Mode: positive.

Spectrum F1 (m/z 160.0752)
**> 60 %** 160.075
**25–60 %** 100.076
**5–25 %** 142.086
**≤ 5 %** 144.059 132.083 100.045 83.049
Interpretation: Composition C10H10NO+; not identified further. Observed at 55 s.

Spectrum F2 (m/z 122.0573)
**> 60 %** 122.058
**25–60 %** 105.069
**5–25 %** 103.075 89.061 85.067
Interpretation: Best ion formula, uncertain: C5H9NNaO+. Possibly formed in the source. Observed at 56 s.

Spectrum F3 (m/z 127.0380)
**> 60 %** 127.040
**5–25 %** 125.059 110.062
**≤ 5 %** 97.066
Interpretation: Best ion formula, uncertain: C6H7O3+. Observed at 73 s.

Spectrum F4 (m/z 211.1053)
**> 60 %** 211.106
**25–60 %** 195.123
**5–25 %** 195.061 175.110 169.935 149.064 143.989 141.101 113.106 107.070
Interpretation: Low-mass fragments fit 113.106 C6H13N2+, 107.070 C4H11O3+. Observed at 79 s.

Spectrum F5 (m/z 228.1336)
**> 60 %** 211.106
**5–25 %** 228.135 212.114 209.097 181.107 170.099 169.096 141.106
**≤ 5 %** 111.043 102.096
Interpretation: Likely formula C10H17N3O3 ([M+H]+, ion C10H18N3O3+). This scan alone may not settle the call. (p = 0.89). Observed at 71 s.
Peaks: 169.096 C8H13N2O2+ (loss of C2H5NO) | 211.106 C10H15N2O3+ (loss of NH3) | 228.135 C10H18N3O3+ precursor
Possible structures for C10H17N3O3 [M+H]+ (probability): CC(C)CC1NC(=O)C(CC(N)=O)NC1=O, p=10% | Cordycedipeptide A, CCC(C)C1NC(=O)C(CC(N)=O)NC1=O, p=7% | not listed, p=83%

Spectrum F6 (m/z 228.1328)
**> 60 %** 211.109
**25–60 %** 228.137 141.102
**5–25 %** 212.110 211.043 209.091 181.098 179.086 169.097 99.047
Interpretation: Likely formula C10H17N3O3 ([M+H]+, ion C10H18N3O3+). This scan alone may not settle the call. (p = 0.89). Observed at 71 s.
Peaks: 141.102 C7H13N2O+ (loss of C3H5NO2) | 169.097 C8H13N2O2+ (loss of C2H5NO) | 181.098 C9H13N2O2+ (loss of CH5NO) | 211.109 C10H15N2O3+ (loss of NH3) | 228.137 C10H18N3O3+ precursor
Possible structures for C10H17N3O3 [M+H]+ (probability): CC(C)CC1NC(=O)C(CC(N)=O)NC1=O, p=10% | Cordycedipeptide A, CCC(C)C1NC(=O)C(CC(N)=O)NC1=O, p=7% | not listed, p=83%

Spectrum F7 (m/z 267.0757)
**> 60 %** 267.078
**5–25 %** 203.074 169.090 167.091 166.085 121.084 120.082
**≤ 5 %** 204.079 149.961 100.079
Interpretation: Tentatively Cyclo(L-Pro-OMet), C[S+]([O-])CCC1NC(=O)C2CCCN2C1=O or a related isomer (C10H16N2O3S, [M+Na]+). Likely class: Carboxylic acids and derivatives. Another ion of the same compound would help confirm this. (p = 0.57). Observed at 52 s.
Peaks: 120.082 C8H10N+ | 203.074 C9H15O3S+ (loss of CHN2Na) | 267.078 C10H16N2NaO3S+ precursor

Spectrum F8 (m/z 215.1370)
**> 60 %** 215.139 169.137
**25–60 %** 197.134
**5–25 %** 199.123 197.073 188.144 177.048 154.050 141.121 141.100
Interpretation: Composition C10H19N2O3+; not identified further. This scan alone may not settle the call. Some main peaks are unassigned, so the spectrum may be mixed. Observed at 72 s.

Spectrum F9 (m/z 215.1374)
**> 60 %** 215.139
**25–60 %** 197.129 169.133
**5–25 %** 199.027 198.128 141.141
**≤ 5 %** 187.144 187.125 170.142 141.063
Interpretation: Likely formula C10H18N2O3 ([M+H]+, ion C10H19N2O3+). (p = 0.87). Observed at 73 s.
Peaks: 169.133 C9H17N2O+ (loss of CH2O2) | 187.144 C9H19N2O2+ (loss of CO) | 197.129 C10H17N2O2+ (loss of H2O) | 215.139 C10H19N2O3+ precursor

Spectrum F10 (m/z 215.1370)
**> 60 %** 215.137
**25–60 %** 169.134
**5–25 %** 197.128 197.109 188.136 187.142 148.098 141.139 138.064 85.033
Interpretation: Likely formula C10H18N2O3 ([M+H]+, ion C10H19N2O3+). (p = 0.72). Observed at 72 s.
Peaks: 141.139 C8H17N2+ (loss of C2H2O3) | 148.098 C6H14NO3+ (loss of C4H5N) | 169.134 C9H17N2O+ (loss of CH2O2) | 197.128 C10H17N2O2+ (loss of H2O) | 215.137 C10H19N2O3+ precursor

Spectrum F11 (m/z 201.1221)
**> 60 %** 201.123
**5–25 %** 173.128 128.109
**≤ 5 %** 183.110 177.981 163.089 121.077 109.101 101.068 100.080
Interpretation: Losses from the precursor: CO to 173.128. Observed at 60 s.

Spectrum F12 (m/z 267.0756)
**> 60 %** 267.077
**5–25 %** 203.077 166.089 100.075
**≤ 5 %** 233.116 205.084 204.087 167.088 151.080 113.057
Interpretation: Composition C10H16N2NaO3S+; not identified further. Another ion of the same compound would help confirm this. Observed at 53 s.

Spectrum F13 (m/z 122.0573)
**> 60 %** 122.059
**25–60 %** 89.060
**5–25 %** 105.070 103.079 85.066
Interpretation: Best ion formula, uncertain: C5H9NNaO+. Possibly formed in the source. Observed at 55 s.

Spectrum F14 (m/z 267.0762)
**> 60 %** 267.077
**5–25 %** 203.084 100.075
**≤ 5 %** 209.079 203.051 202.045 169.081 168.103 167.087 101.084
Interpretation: Best ion formula, uncertain: C10H16N2NaO3S+. Another ion of the same compound would help confirm this. Observed at 57 s.

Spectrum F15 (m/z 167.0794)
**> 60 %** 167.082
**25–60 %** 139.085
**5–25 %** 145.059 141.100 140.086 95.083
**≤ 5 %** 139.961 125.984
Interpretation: Composition C8H11N2O2+; not identified further. This scan alone may not settle the call. Observed at 69 s.

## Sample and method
Organism: Staphylococcus aureus
Mass spectrometer: maXis
Preparation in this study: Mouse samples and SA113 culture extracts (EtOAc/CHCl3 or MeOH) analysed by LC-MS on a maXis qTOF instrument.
Extract: ethyl acetate/chloroform
Strain: SA113
Study: Staphylococcus aureus SA113 - Mice atopic dermatitis experiments
Repository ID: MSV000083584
